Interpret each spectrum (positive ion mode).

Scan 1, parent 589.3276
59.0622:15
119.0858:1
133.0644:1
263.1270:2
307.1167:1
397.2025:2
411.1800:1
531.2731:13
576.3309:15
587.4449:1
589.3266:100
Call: Best ion formula, uncertain: C35H45N2O6+. Another ion of the same compound would help confirm this. It comes off at 2.1 min.

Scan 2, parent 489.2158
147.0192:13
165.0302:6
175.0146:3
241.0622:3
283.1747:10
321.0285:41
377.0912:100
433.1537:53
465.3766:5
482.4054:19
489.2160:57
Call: Best ion formula, uncertain: C23H39O7P2+. Another ion of the same compound would help confirm this. It comes off at 2.2 min.
Assigned peaks: m/z 165.0302 C5H10O4P+; m/z 321.0285 C11H15O7P2+; m/z 377.0912 C15H23O7P2+; m/z 433.1537 C19H31O7P2+; m/z 489.2160 C23H39O7P2+ (precursor)

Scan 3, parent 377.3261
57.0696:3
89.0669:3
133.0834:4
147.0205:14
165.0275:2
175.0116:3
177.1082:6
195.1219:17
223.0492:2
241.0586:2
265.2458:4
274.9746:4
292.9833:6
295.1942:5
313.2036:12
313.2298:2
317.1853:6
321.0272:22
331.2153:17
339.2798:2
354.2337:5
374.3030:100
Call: Likely formula C21H44O5 ([M+H]+, ion C21H45O5+). It comes off at 2.2 min.

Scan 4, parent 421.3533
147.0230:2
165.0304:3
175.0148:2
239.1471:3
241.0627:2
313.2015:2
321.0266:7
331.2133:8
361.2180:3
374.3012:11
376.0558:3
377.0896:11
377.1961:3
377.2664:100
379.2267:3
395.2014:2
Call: Best ion formula, uncertain: C23H49O6+. A better scan would help confirm this. Much of the strong signal is not assigned to this ion. It comes off at 2.2 min.

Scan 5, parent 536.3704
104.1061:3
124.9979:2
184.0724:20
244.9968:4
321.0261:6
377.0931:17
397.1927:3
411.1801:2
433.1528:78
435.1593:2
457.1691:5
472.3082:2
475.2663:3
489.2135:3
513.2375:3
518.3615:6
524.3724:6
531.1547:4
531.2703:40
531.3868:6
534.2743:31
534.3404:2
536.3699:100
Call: The ion is C27H55NO7P+. A better scan would help confirm this. Much of the strong signal is not assigned to this ion. It comes off at 2.2 min.

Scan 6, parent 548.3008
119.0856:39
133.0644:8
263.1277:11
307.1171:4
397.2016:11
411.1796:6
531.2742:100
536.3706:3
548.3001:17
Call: Likely formula C33H38O6 ([M+NH4]+, ion C33H42NO6+). It comes off at 2.2 min.
Assigned peaks: m/z 119.0856 C9H11+; m/z 133.0644 C9H9O+; m/z 263.1277 C15H19O4+; m/z 307.1171 C16H19O6+; m/z 397.2016 C24H29O5+; m/z 411.1796 C24H27O6+; m/z 531.2742 C33H39O6+; m/z 548.3001 C33H42NO6+ (precursor)

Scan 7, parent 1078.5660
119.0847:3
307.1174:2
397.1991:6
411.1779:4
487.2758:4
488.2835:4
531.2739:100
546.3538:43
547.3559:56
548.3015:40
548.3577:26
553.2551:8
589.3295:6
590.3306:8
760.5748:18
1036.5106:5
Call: Best ion formula, uncertain: C66H80NO12+. Another ion of the same compound would help confirm this. Much of the strong signal is not assigned to this ion. It comes off at 2.2 min.

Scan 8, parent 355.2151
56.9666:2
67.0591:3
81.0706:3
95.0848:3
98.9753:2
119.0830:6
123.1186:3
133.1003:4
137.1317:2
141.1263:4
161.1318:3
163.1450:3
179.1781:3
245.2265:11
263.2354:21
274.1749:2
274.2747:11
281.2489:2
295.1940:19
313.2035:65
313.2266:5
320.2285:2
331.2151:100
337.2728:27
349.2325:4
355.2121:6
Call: Precursor loses C2H2O to 313.2035, C2H4O2 to 295.1940. It comes off at 2.2 min.

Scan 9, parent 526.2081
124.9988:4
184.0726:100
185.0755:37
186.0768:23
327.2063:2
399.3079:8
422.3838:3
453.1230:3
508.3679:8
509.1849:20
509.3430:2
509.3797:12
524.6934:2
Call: No annotation. It comes off at 2.2 min.

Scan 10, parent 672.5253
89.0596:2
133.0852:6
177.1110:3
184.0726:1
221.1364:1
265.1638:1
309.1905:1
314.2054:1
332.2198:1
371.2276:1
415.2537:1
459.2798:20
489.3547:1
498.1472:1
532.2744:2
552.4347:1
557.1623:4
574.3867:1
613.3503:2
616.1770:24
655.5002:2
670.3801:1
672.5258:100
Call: Likely formula C34H70O11 ([M+NH4]+, ion C34H74NO11+). It comes off at 2.3 min.

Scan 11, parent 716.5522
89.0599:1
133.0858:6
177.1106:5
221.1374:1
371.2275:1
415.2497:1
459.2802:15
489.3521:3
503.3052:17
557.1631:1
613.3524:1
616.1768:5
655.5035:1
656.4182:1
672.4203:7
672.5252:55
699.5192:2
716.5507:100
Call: Best ion formula, uncertain: C36H78NO12+. It comes off at 2.3 min.

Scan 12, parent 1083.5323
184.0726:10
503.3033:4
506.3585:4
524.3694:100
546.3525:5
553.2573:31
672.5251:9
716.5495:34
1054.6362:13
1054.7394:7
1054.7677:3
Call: Best ion formula, uncertain: C66H76NaO12+. Another ion of the same compound would help confirm this. Much of the strong signal is not assigned to this ion. It comes off at 2.3 min.

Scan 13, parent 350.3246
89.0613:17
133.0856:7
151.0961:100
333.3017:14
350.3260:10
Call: Likely 2-[2-(2-tridecoxyethoxy)ethoxy]ethanol, CCCCCCCCCCCCCOCCOCCOCCO or a close isomer (C19H40O4, [M+NH4]+). It comes off at 2.3 min.
Assigned peaks: m/z 151.0961 C6H15O4+; m/z 333.3017 C19H41O4+; m/z 350.3260 C19H44NO4+ (precursor)
Chance of each structure for C19H40O4 [M+NH4]+: 2-[2-(2-tridecoxyethoxy)ethoxy]ethanol, CCCCCCCCCCCCCOCCOCCOCCO: 0.72; not listed: 0.28

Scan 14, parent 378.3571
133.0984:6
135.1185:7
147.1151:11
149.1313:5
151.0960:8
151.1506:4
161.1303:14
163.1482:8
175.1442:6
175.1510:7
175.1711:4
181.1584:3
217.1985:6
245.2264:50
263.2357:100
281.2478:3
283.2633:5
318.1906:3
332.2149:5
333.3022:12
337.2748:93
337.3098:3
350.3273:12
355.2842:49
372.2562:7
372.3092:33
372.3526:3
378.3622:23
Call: Best ion formula, uncertain: C21H48NO4+. A better scan would help confirm this. It comes off at 2.3 min.

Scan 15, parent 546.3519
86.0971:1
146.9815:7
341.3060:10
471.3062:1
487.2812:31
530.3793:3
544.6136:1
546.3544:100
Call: Likely the lipid LPC 18:0 (C26H54NO7P, [M+Na]+). It comes off at 2.3 min.
Assigned peaks: m/z 146.9815 C2H5NaO4P+; m/z 341.3060 C21H41O3+; m/z 487.2812 C23H45NaO7P+; m/z 546.3544 C26H54NNaO7P+ (precursor)

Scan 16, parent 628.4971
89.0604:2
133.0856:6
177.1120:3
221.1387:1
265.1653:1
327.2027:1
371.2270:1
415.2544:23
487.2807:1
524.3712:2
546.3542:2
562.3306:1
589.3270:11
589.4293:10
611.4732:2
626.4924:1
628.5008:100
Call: Tentatively CCCCCCCCCCCCCCOCCOCCOCCOCCOCCOCCOCCOCCOCCO or a related isomer (C32H66O10, [M+NH4]+). It comes off at 2.3 min.
Assigned peaks: m/z 89.0604 C4H9O2+; m/z 133.0856 C6H13O3+; m/z 177.1120 C8H17O4+; m/z 221.1387 C10H21O5+; m/z 371.2270 C16H35O9+; m/z 415.2544 C18H39O10+; m/z 611.4732 C32H67O10+; m/z 628.5008 C32H70NO10+ (precursor)
Chance of each structure for C32H66O10 [M+NH4]+: CCCCCCCCCCCCCCOCCOCCOCCOCCOCCOCCOCCOCCOCCO: 0.36; CCCCCCCCCCCCC(C)OCCOCCOCCOCCOCCOCCOCCOCCOCCO (in silico): 0.04; not listed: 0.60

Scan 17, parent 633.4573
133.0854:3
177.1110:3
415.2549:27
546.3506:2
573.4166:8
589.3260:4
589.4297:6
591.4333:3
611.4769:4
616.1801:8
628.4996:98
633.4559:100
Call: Best ion formula, uncertain: C32H66NaO10+. Another ion of the same compound would help confirm this. It comes off at 2.3 min.

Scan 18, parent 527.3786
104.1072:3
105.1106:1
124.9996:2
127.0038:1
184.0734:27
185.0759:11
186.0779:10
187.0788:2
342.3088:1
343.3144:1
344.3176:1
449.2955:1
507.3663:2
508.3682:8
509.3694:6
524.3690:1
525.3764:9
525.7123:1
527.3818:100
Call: Precursor loses H2O to 509.3694. By mass alone: 104.1072 C5H14NO+. Tentative formulas, best first: C25H56N2O7P+ (68% of fragment height). It comes off at 2.4 min.

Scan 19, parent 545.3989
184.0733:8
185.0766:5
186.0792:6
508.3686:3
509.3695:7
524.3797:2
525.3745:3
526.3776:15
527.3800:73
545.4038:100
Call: Best ion formula, uncertain: C28H58NaO8+. Another ion of the same compound would help confirm this. It comes off at 2.4 min.

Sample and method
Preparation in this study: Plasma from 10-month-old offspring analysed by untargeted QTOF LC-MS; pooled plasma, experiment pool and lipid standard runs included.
Run type: pooled QC
Study: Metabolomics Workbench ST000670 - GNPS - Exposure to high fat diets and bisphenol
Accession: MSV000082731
